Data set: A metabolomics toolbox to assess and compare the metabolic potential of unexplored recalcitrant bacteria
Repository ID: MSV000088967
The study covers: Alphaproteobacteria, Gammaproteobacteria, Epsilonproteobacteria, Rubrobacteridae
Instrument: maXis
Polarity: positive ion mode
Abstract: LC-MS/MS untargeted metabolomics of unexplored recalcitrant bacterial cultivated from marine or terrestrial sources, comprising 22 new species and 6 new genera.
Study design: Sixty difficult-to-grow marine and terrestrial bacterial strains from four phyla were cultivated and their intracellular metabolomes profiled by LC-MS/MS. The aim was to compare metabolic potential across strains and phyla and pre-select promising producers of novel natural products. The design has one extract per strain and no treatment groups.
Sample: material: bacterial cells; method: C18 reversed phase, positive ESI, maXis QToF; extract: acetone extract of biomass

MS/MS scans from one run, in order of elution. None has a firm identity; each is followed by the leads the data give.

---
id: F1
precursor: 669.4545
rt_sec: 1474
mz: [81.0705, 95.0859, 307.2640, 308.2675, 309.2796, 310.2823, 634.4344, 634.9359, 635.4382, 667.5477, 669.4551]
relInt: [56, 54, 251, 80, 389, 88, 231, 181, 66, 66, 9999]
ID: Low-mass fragments fit 95.0859 C7H11+, 81.0705 C6H9+.

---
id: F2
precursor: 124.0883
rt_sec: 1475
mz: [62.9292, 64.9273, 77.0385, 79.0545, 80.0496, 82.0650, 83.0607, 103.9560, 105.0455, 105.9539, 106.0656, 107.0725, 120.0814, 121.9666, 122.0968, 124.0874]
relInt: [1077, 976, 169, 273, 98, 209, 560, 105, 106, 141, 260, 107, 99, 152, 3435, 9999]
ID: Low-mass fragments fit 83.0607 C4H7N2+, 82.0650 C5H8N+, 79.0545 C6H7+.

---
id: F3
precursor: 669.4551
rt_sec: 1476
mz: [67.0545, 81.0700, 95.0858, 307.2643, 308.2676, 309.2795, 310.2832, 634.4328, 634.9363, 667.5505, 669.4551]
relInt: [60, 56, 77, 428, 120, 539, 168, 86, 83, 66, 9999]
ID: Low-mass fragments fit 95.0858 C7H11+, 81.0700 C6H9+, 67.0545 C5H7+.

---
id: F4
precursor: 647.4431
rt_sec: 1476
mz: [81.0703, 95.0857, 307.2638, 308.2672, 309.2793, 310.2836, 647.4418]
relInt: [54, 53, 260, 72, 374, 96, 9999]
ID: Low-mass fragments fit 95.0857 C7H11+, 81.0703 C6H9+.

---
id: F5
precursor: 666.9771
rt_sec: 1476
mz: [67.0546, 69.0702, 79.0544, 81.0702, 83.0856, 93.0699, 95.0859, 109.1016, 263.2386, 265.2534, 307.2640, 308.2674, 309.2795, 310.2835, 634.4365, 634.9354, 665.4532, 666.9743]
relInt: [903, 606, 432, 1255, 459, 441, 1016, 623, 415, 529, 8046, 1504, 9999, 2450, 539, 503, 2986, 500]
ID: Low-mass fragments fit 109.1016 C8H13+, 95.0859 C7H11+, 81.0702 C6H9+, 69.0702 C5H9+, 67.0546 C5H7+.

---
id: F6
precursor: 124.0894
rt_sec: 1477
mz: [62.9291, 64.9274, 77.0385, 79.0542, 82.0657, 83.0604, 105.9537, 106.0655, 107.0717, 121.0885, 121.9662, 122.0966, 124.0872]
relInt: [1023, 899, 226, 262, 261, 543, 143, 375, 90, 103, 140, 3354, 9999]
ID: Low-mass fragments fit 82.0657 C5H8N+, 79.0542 C6H7+.

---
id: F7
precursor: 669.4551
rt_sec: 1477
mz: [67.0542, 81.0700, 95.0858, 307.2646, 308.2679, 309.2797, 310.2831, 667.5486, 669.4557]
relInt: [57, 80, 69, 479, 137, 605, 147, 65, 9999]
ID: Low-mass fragments fit 95.0858 C7H11+, 81.0700 C6H9+, 67.0542 C5H7+.

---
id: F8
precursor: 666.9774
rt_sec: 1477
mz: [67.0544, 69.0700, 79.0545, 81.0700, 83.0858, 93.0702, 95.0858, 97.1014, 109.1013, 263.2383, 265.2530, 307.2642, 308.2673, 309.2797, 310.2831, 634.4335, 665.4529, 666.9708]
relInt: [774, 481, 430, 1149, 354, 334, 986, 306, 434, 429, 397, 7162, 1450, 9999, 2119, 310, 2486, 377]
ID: Low-mass fragments fit 95.0858 C7H11+, 81.0700 C6H9+, 67.0544 C5H7+.

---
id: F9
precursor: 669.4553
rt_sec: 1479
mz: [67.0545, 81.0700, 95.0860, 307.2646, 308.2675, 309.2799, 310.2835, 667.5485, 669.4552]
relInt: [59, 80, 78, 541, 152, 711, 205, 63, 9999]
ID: Low-mass fragments fit 95.0860 C7H11+, 81.0700 C6H9+, 67.0545 C5H7+.

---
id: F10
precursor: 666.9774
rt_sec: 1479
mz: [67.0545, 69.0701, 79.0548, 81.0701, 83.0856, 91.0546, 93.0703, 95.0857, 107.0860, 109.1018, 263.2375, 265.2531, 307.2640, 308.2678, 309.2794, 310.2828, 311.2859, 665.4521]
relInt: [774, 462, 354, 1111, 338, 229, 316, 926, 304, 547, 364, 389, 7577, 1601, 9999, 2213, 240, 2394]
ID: Low-mass fragments fit 109.1018 C8H13+, 95.0857 C7H11+, 81.0701 C6H9+, 67.0545 C5H7+.

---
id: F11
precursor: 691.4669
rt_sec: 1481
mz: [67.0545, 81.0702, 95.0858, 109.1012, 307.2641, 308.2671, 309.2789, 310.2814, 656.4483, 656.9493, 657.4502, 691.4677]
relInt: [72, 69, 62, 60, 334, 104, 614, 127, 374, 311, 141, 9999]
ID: Low-mass fragments fit 109.1012 C8H13+, 95.0858 C7H11+, 81.0702 C6H9+, 67.0545 C5H7+.

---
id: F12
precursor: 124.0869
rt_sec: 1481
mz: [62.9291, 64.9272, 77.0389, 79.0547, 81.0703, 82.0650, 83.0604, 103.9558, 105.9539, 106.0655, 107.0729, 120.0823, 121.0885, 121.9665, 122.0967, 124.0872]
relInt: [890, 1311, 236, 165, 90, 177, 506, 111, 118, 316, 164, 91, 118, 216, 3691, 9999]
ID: Tentative composition C6H10N3+. The call may need more than this one scan.

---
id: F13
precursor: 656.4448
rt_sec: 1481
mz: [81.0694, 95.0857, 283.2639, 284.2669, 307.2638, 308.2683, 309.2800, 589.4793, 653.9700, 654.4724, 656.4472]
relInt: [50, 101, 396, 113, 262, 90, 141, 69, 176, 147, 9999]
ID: Low-mass fragments fit 95.0857 C7H11+, 81.0694 C6H9+.

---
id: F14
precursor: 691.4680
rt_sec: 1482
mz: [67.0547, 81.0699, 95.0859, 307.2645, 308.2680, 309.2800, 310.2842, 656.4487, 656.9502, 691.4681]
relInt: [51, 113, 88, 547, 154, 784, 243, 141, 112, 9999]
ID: Low-mass fragments fit 95.0859 C7H11+, 81.0699 C6H9+, 67.0547 C5H7+.

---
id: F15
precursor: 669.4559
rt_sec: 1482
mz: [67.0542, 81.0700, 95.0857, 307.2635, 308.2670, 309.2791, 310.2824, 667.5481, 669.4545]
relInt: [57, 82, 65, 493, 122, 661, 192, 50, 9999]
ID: Low-mass fragments fit 95.0857 C7H11+, 81.0700 C6H9+, 67.0542 C5H7+.
